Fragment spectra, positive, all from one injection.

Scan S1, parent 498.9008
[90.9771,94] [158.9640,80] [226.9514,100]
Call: Likely salt cluster ion: C7H3O10F6Na6+. Estimated probability 0.96. Elutes at 10.7 min.

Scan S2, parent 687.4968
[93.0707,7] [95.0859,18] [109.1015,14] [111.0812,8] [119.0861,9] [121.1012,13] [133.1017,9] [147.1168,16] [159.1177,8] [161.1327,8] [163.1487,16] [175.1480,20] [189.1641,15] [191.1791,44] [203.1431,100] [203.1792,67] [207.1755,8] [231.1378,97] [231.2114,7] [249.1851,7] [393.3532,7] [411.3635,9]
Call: Ranked ion formulas (unconfirmed): C45H67O5+ (score 0.18, explains 83%). By mass alone: 163.1487 C12H19+, 161.1327 C12H17+, 147.1168 C11H15+, 133.1017 C10H13+, 121.1012 C9H13+, 119.0861 C9H11+, 109.1015 C8H13+, 95.0859 C7H11+. Elutes at 10.7 min.

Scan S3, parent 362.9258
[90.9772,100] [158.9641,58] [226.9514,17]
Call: Likely salt cluster ion: C5H5O10Na6+. Estimated probability 0.94. Elutes at 10.7 min.

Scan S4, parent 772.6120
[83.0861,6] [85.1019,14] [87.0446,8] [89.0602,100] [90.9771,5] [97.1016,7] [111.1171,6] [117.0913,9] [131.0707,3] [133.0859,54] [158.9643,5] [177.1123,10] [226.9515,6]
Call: [M+NH4]+ of C40H82O12; probably CCCCCCCCCCCCCCCCCCOCCOCCOCCOCCOCCOCCOCCOCCOCCOCCOCCO or a near isomer. Likely class: Organooxygen compounds. Estimated probability 0.72. Elutes at 10.8 min.
Ranked candidates for C40H82O12 [M+NH4]+: CCCCCCCCCCCCCCCCCCOCCOCCOCCOCCOCCOCCOCCOCCOCCOCCOCCO 0.72 | something else 0.28
Peaks: 177.1123 = C8H17O4+ | 133.0859 = C6H13O3+ | 117.0913 = C6H13O2+ | 111.1171 = C8H15+ | 97.1016 = C7H13+ | 89.0602 = C4H9O2+ | 87.0446 = C4H7O2+ | 85.1019 = C6H13+ | 83.0861 = C6H11+

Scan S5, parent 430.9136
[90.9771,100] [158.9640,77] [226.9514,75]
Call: Likely salt cluster ion: C6H6O12Na7+. Estimated probability 0.84. Elutes at 10.8 min.

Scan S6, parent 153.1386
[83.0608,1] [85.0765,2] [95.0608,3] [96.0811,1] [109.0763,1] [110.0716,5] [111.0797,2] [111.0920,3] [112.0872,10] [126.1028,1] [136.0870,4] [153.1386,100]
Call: Best ion formula, uncertain: C9H17N2+. The call may need more than this one scan. Elutes at 10.8 min.

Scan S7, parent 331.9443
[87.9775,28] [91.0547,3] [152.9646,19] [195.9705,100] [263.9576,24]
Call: Reads as inorganic or metal-containing ion. Estimated probability 0.80. Elutes at 10.8 min.

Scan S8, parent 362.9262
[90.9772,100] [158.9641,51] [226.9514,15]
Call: Likely salt cluster ion: C5H5O10Na6+. Estimated probability 0.94. Elutes at 10.8 min.

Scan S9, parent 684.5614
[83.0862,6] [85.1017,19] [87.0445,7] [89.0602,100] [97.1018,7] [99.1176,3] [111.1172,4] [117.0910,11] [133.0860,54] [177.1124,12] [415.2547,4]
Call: [M+NH4]+ of C36H74O10; probably CCCCCCCCCCCCCCCCCCOCCOCCOCCOCCOCCOCCOCCOCCOCCO or a near isomer. Likely class: Organooxygen compounds. Estimated probability 0.73. Elutes at 10.8 min.
Ranked candidates for C36H74O10 [M+NH4]+: CCCCCCCCCCCCCCCCCCOCCOCCOCCOCCOCCOCCOCCOCCOCCO 0.73 | something else 0.27
Peaks: 117.0910 = C6H13O2+ | 97.1018 = C7H13+ | 87.0445 = C4H7O2+ | 85.1017 = C6H13+ | 83.0862 = C6H11+

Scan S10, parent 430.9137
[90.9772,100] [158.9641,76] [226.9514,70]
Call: Likely salt cluster ion: C6H6O12Na7+. Estimated probability 0.84. Elutes at 10.8 min.

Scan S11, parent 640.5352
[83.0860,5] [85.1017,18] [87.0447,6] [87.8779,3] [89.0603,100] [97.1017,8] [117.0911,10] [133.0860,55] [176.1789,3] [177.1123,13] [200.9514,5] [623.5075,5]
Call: [M+NH4]+ of C34H70O9; a weak lead is CCCCCCCCCCCCCCCCCCOCCOCCOCCOCCOCCOCCOCCOCCO or something close to it. Estimated probability 0.62. Elutes at 10.9 min.
Ranked candidates for C34H70O9 [M+NH4]+: CCCCCCCCCCCCCCCCCCOCCOCCOCCOCCOCCOCCOCCOCCO 0.62 | something else 0.38
Peaks: 117.0911 = C6H13O2+ | 97.1017 = C7H13+ | 87.0447 = C4H7O2+ | 85.1017 = C6H13+ | 83.0860 = C6H11+

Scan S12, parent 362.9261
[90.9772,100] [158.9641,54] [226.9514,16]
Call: Likely salt cluster ion: C5H5O10Na6+. Estimated probability 0.94. Elutes at 10.9 min.

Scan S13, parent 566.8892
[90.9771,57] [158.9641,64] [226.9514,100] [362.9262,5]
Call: Reads as inorganic or metal-containing ion. Estimated probability 0.80. Elutes at 10.9 min.

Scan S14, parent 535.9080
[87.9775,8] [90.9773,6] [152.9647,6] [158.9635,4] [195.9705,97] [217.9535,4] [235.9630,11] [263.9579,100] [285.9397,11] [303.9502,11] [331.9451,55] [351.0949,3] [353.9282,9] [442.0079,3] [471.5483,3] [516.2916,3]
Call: Reads as inorganic or metal-containing ion. Estimated probability 0.80. Elutes at 11.0 min.

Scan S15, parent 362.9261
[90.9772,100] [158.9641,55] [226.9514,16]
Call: Likely salt cluster ion: C5H5O10Na6+. Estimated probability 0.94. Elutes at 11.0 min.

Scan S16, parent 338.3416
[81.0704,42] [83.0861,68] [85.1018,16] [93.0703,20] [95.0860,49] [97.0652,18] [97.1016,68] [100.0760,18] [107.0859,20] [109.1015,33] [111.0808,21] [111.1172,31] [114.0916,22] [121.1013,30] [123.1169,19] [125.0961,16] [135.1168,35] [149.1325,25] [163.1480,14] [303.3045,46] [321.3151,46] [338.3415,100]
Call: C22H44NO+; most likely C22H43NO as [M+H]+. No structure assigned. Likely class: Fatty Acyls. Estimated probability 0.98. Elutes at 11.0 min.
Peaks: 338.3415 = precursor | 321.3151 = C22H41O+ | 303.3045 = C22H39+ | 163.1480 = C12H19+ | 149.1325 = C11H17+ | 135.1168 = C10H15+ | 125.0961 = C8H13O+ | 123.1169 = C9H15+ | 121.1013 = C9H13+ | 114.0916 = C6H12NO+ | 111.1172 = C8H15+ | 111.0808 = C7H11O+ | 109.1015 = C8H13+ | 107.0859 = C8H11+ | 100.0760 = C5H10NO+ | 97.1016 = C7H13+ | 97.0652 = C6H9O+ | 95.0860 = C7H11+ | 93.0703 = C7H9+ | 85.1018 = C6H13+ | 83.0861 = C6H11+ | 81.0704 = C6H9+

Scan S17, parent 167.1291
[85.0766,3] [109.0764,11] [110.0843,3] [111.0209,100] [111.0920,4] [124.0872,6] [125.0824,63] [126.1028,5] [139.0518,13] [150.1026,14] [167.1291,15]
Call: C8H15N4+; most likely C8H14N4 as [M+H]+. No structure assigned. Some main peaks are unassigned, so the spectrum may be mixed. Elutes at 11.0 min.

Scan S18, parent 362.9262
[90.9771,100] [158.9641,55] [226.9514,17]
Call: Likely salt cluster ion: C5H5O10Na6+. Estimated probability 0.94. Elutes at 11.1 min.

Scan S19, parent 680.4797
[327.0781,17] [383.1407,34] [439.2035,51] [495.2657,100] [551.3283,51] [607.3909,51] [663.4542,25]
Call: [M+NH4]+ of C42H63O4P, probably Tris(2,4-di-tert-butylphenyl)phosphate, CC(C)(C)c1ccc(OP(=O)(Oc2ccc(C(C)(C)C)cc2C(C)(C)C)Oc2ccc(C(C)(C)C)cc2C(C)(C)C)c(C(C)(C)C)c1. Likely class: Organic phosphoric acids and derivatives. Estimated probability 0.84. Elutes at 11.1 min.
Ranked candidates for C42H63O4P [M+NH4]+: Tris(2,4-di-tert-butylphenyl)phosphate, CC(C)(C)c1ccc(OP(=O)(Oc2ccc(C(C)(C)C)cc2C(C)(C)C)Oc2ccc(C(C)(C)C)cc2C(C)(C)C)c(C(C)(C)C)c1 0.84 | something else 0.16
Peaks: 663.4542 = C42H64O4P+ | 607.3909 = C38H56O4P+ | 551.3283 = C34H48O4P+ | 495.2657 = C30H40O4P+ | 439.2035 = C26H32O4P+ | 383.1407 = C22H24O4P+ | 327.0781 = C18H16O4P+

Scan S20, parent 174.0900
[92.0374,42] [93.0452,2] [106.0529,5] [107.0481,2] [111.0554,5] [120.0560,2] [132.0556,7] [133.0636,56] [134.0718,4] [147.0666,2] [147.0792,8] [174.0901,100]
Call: Mass differences fit HCN to 147.0792. By mass alone: 134.0718 C7H8N3+, 132.0556 C7H6N3+. Elutes at 11.1 min.

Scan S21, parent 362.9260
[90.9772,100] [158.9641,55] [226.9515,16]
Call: Likely salt cluster ion: C5H5O10Na6+. Estimated probability 0.94. Elutes at 11.2 min.

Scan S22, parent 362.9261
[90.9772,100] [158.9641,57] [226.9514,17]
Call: Likely salt cluster ion: C5H5O10Na6+. Estimated probability 0.94. Elutes at 11.2 min.

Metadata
Source: Stachytarpheta cayennensis
Mass spectrometer: Q Exactive
Preparation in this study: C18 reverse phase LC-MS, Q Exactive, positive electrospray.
Sample: material: plant; latitude and longitude as deposited: 21.62 N, 158.01 W; method: C18 reverse phase, positive mode, Q Exactive; extract: methanol-water (4:1)
Project: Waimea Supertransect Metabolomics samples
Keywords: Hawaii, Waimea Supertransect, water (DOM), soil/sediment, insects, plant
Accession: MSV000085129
